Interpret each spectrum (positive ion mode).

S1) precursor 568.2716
105.0333 25 C7H5O+
106.0367 5
133.0847 3
149.0589 100 C9H9O2+
150.0625 12
151.0624 2
177.1103 6 C8H17O4+
193.0859 59 C11H13O3+
194.0892 8
207.7856 2
341.1032 55 C12H21O11+
342.1068 8
385.1259 5
428.0397 2
457.7875 2
Best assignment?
Ion formula probably C28H42NO11+. Estimated probability 0.56. RT = 6.0 min

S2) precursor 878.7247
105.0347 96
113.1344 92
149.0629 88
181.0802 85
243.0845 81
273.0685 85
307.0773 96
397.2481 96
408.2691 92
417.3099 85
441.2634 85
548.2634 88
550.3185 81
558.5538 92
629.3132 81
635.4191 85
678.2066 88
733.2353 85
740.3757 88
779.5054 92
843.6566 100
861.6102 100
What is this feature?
Ion formula probably C56H96NO6+. RT = 6.5 min

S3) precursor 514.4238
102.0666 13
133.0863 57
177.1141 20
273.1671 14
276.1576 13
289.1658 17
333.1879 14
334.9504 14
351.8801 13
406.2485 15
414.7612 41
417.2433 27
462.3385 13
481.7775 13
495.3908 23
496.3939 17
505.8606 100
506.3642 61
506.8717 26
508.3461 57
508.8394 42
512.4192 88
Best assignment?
Ion formula probably C26H58NO8+. The selected precursor is its M+2 isotope peak. RT = 6.6 min

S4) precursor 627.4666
117.0927 9
133.0857 8 C6H13O3+
138.9804 9
160.9890 9
175.1301 13 C9H19O3+
177.1092 14 C8H17O4+
188.1035 9
223.1201 9
232.1463 8
258.1219 8
281.2559 10
291.2179 8 C15H31O5+
313.6906 11
317.1972 9 C16H29O6+
325.1976 100 C18H29O5+
326.2011 31
337.1736 9
372.1862 8
449.1418 8
467.7795 8
473.8151 8
625.3477 10
What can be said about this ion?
[M+H]+ of C32H66O11; a weak lead is CCCCCCCCCCCCOCCOCCOCCOCCOCCOCCOCCOCCOCCOCCO or something close to it. A better scan would help confirm this. Estimated probability 0.62. RT = 6.7 min.
Possible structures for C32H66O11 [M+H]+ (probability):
- CCCCCCCCCCCCOCCOCCOCCOCCOCCOCCOCCOCCOCCOCCO (62%)
- other (38%)

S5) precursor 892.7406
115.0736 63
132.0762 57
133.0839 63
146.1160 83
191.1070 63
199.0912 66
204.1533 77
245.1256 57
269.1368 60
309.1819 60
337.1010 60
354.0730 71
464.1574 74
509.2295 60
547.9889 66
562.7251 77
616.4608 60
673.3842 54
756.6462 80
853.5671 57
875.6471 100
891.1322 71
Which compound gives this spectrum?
Ion formula probably C57H98NO6+. RT = 7.2 min

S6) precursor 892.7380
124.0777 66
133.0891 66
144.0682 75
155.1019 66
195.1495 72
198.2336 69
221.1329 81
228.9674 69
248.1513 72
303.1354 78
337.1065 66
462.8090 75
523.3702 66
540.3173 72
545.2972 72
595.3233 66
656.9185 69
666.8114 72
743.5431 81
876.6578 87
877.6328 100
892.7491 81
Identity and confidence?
Ion formula probably C57H98NO6+. RT = 7.2 min

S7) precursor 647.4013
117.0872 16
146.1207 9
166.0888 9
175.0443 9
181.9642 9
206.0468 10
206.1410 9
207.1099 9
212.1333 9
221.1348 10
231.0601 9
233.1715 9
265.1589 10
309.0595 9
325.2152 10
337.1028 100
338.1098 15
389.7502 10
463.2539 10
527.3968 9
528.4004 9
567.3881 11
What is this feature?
Ion formula probably C30H63O12S+. This ion alone may not settle the call. RT = 7.6 min

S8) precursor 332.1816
105.0335 35 C7H5O+
106.0348 4
107.9669 5
119.0989 5
122.1627 4
135.9291 4
149.0592 100 C9H9O2+
150.0616 15
151.0626 4
184.8887 3
221.1437 4
295.1880 4
309.9062 4
330.2367 4
Annotation?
Ion formula probably C19H26NO4+. A better scan would help confirm this. Estimated probability 0.65. RT = 8.8 min

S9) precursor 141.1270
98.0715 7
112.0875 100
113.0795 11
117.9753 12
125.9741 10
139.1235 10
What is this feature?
Ion formula probably C9H17O+. Estimated probability 0.80. RT = 9.0 min

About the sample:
Source: Homo sapiens
MS platform: maXis
Study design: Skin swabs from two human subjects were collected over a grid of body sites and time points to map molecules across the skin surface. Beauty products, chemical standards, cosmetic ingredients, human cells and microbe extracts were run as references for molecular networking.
Sample metadata: material: skin swab
Title: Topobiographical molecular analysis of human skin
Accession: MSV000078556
